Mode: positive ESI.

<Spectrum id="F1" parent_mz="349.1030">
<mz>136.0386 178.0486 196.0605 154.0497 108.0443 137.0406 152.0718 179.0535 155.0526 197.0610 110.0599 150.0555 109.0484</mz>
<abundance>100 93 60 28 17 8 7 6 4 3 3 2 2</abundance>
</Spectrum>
By mass alone: 154.0497 C7H8NO3+, 108.0443 C6H6NO+. No confident formula. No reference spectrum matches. Eluted at 26 s.

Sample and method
Organisms in the study include: Homo sapiens, Bacteria
MS platform: Orbitrap Fusion
Study design: Fecal samples from patients with ulcerative colitis of varying endoscopic severity were profiled by metabolomics and TMT metaproteomics. The design compares severity groups (UC 1 to 5) based on clinical endoscopic scores.
Preparation in this study: Fecal samples; TMT MS3 quantitative proteomics on Orbitrap Fusion; metabolomics by LC-MS/MS on Bruker Maxis qTOF.
Study: UC Severity Multiomics MSV000082094
Keywords: Ulcerative Colitis, Metaproteomics, Quantitative Proteomics
Accession: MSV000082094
